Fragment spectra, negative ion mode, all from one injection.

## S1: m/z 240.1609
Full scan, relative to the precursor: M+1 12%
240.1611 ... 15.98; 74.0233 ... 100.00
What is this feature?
Fragments with one fitting formula: 74.0233 C2H4NO2-. Commonly read as 74.0233 (glycinate), though other structures fit. Candidate ion formulas, none certain: C13H22NO3- 0.61. Top candidate: [M-H]- of C13H23NO3. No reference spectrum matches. RT 10.2 min. CE 30.

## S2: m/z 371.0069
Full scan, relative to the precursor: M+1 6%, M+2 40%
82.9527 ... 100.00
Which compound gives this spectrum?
Reads as inorganic or metal-containing ion. Estimated probability 0.65. RT 10.3 min. CE 30.

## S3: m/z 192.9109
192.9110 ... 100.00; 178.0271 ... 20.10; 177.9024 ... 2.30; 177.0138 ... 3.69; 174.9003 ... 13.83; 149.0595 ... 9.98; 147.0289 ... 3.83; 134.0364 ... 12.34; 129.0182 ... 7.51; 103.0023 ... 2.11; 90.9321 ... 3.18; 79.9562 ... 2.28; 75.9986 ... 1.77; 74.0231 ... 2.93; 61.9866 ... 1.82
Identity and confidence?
Mass differences fit H2O to 174.9003. No confident formula. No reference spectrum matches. RT 10.3 min. CE 30.

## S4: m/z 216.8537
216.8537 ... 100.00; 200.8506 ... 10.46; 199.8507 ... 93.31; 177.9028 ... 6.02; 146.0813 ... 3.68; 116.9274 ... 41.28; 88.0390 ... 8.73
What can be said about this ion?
Reads as inorganic or metal-containing ion. Estimated probability 0.80. RT 10.3 min. CE 30.

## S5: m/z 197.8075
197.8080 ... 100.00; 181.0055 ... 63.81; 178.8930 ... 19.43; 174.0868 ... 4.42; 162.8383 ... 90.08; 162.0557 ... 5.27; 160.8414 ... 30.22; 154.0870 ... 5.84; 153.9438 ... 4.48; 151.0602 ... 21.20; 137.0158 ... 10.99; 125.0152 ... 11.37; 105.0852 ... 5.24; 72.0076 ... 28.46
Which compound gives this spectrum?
No confident formula. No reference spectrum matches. The spectrum may be mixed. RT 10.3 min. CE 30.

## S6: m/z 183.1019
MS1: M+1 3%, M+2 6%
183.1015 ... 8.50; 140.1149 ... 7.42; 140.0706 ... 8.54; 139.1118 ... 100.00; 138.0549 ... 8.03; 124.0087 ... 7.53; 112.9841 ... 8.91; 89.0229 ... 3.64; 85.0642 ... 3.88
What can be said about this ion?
Mass differences fit CO2 to 139.1118. Candidate ion formulas, none certain: C10H15O3- 0.80. Top candidate: [M-H]- of C10H16O3. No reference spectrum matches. RT 10.5 min. CE 30.

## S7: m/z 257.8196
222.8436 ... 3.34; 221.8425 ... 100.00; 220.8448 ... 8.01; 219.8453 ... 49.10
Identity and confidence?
Reads as inorganic or metal-containing ion. Estimated probability 0.80. RT 10.6 min. CE 30.

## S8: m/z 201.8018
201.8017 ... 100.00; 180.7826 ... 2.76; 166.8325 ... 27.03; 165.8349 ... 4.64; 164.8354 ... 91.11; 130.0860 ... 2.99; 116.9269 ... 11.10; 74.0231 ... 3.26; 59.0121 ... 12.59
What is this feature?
Reads as inorganic or metal-containing ion. Estimated probability 0.80. RT 10.7 min. CE 30.

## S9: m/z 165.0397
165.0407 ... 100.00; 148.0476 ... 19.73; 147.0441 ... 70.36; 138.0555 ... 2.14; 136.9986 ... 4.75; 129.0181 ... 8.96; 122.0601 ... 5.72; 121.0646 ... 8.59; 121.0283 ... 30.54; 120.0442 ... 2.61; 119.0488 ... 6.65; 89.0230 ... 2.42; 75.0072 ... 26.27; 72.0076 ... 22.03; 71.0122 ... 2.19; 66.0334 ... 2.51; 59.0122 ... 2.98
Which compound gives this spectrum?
Fragments with one fitting formula: 75.0072 C2H3O3-, 72.0076 C2H2NO2-. No confident formula. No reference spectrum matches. The spectrum may be mixed. RT 10.7 min. CE 30.

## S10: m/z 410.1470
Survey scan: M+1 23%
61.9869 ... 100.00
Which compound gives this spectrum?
Candidate ion formulas, none certain: C16H28NO9S- 0.14. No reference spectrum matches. RT 10.7 min. CE 30.

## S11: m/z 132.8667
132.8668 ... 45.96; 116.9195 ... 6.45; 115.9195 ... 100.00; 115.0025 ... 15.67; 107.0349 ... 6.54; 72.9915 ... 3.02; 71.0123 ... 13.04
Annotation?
No confident formula. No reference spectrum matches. The spectrum may be mixed. RT 10.7 min. CE 30.

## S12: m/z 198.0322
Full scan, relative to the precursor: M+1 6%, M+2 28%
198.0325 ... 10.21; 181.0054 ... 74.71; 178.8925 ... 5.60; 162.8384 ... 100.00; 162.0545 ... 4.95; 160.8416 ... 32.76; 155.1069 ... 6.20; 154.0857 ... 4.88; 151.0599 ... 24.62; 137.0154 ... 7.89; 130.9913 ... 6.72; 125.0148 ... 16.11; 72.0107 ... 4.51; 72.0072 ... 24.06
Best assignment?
C9H9ClNO2-; most likely C9H10ClNO2 as [M-H]-. No structure assigned. RT 10.8 min. CE 30.

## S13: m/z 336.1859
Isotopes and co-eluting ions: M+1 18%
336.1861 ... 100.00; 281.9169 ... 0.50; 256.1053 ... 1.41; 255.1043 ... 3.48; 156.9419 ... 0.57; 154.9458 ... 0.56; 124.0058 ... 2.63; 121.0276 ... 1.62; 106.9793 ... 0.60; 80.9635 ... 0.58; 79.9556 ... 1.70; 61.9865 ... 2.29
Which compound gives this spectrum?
Candidate ion formulas, none certain: C15H30NO5S- 0.24. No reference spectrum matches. RT 10.9 min. CE 30.

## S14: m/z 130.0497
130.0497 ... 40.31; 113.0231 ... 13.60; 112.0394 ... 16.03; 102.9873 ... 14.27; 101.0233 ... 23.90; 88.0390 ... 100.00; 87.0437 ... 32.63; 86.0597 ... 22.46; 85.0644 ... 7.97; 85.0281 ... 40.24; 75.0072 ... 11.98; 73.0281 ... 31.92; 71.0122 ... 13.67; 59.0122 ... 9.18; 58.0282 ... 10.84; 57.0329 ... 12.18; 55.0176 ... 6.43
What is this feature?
C5H8NO3-; most likely C5H9NO3 as [M-H]-. No structure assigned. Estimated probability 0.89. The spectrum may be mixed. RT 11.0 min. CE 30.
Fragment ions: 130.0497 C5H8NO3- precursor; 113.0231 C5H5O3- (NH3 lost); 112.0394 C5H6NO2- (H2O lost); 101.0233 C4H5O3- (CH3N lost); 88.0390 C3H6NO2- (C2H2O lost); 87.0437 C4H7O2- (HNCO lost); 86.0597 C4H8NO- (CO2 lost); 85.0281 C4H5O2- (CH3NO lost); 75.0072 C2H3O3- (C3H5N lost); 73.0281 C3H5O2- (C2H3NO lost); 71.0122 C3H3O2- (C2H5NO lost); 59.0122 C2H3O2- (C3H5NO lost); 58.0282 C2H4NO- (C3H4O2 lost); 57.0329 C3H5O- (C2H3NO2 lost); 55.0176 C3H3O- (C2H5NO2 lost)

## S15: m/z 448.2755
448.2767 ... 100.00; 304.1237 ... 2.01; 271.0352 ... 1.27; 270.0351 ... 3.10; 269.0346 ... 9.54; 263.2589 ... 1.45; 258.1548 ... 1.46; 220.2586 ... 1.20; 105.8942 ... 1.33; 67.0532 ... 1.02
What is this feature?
Ion formula probably C19H38N5O7-. RT 11.0 min. CE 30.

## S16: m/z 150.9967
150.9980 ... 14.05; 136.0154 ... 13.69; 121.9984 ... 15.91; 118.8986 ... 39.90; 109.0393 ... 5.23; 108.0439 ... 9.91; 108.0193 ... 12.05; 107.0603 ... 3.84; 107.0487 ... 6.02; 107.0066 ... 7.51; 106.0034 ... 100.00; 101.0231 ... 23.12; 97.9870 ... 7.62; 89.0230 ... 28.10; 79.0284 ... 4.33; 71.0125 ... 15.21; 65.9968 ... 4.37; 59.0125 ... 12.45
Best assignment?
No confident formula. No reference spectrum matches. The spectrum may be mixed. RT 11.0 min. CE 30.

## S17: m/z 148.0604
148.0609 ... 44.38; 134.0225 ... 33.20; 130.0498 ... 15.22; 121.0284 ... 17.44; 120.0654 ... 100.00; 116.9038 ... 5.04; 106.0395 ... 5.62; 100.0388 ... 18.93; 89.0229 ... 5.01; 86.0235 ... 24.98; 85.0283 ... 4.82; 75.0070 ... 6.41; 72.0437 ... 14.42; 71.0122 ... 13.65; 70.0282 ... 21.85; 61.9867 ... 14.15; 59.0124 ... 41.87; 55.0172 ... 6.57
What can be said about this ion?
Ion formula probably C5H10NO4-. Estimated probability 0.53. The spectrum may be mixed. RT 11.0 min. CE 30.
Fragment ions: 148.0609 C5H10NO4- precursor; 130.0498 C5H8NO3- (H2O lost); 120.0654 C4H10NO3- (CO lost); 100.0388 C4H6NO2- (CH4O2 lost); 89.0229 C3H5O3- (C2H5NO lost); 86.0235 C3H4NO2- (C2H6O2 lost); 85.0283 C4H5O2- (CH5NO2 lost); 75.0070 C2H3O3- (C3H7NO lost); 72.0437 C3H6NO- (C2H4O3 lost); 71.0122 C3H3O2- (C2H7NO2 lost); 70.0282 C3H4NO- (C2H6O3 lost); 59.0124 C2H3O2- (C3H7NO2 lost); 55.0172 C3H3O- (C2H7NO3 lost)

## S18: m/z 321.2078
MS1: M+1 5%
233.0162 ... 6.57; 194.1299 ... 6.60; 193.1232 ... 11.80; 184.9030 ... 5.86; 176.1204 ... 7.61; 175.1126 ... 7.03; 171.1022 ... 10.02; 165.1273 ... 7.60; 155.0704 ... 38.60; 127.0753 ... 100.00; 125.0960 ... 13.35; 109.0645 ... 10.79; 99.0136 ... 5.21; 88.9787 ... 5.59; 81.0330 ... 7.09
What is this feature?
Candidate ion formulas, none certain: C19H29O4- 0.49; C16H33O4S- 0.13. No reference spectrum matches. RT 11.1 min. CE 30.

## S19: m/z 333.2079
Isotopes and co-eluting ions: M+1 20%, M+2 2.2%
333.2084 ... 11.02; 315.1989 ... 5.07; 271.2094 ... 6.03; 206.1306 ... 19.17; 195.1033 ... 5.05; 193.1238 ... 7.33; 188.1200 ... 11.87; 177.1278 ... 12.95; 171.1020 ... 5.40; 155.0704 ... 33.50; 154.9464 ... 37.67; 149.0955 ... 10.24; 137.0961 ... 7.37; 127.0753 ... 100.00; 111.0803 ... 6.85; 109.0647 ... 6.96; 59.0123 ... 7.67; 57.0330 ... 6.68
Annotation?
Fragments with one fitting formula: 59.0123 C2H3O2-, 57.0330 C3H5O-. No confident formula. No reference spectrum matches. RT 11.1 min. CE 30.

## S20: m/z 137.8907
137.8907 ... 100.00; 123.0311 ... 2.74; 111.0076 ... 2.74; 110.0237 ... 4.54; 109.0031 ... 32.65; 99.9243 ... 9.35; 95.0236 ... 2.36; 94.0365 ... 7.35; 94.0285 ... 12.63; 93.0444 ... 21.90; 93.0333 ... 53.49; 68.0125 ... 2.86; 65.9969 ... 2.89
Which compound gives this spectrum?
No confident formula. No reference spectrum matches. The spectrum may be mixed. RT 11.2 min. CE 30.

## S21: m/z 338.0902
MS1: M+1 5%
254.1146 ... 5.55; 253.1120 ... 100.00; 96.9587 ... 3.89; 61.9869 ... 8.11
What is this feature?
Candidate ion formulas, none certain: C12H20NO8S- 0.14. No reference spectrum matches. RT 11.4 min. CE 30.

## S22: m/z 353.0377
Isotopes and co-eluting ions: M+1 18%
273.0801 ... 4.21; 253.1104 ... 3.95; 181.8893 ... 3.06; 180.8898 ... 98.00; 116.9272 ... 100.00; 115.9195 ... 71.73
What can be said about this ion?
Reads as inorganic or metal-containing ion. Estimated probability 0.65. RT 11.4 min. CE 30.

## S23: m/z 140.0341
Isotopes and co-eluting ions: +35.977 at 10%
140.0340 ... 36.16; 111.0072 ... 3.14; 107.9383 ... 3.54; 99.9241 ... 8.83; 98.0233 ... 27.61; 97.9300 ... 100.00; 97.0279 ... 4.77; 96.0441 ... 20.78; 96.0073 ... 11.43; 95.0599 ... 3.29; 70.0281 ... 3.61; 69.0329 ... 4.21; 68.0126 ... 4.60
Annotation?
Mass differences fit C2H2O to 98.0233, CO2 to 96.0441. No confident formula. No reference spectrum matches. RT 11.4 min. CE 30.

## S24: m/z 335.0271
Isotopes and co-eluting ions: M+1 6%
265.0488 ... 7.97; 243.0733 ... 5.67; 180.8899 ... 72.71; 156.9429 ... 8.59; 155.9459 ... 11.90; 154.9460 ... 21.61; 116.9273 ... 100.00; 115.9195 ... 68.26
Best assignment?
Reads as inorganic or metal-containing ion. Estimated probability 0.65. RT 11.5 min. CE 30.

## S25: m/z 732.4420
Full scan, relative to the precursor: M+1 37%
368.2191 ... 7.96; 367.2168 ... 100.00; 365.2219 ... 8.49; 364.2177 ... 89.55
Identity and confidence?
Candidate ion formulas, none certain: C37H67NO11P- 0.70. Top candidate: [M-H]- of C37H68NO11P. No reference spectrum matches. RT 11.5 min. CE 30.

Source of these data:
Sample origin: Mus musculus
Mass spectrometer: Thermo Q Exactive Orbitrap
Run details: strain: C57BL/6; material: kidney; treatment: sham surgery; method: negative mode; time: day 21 after surgery
Data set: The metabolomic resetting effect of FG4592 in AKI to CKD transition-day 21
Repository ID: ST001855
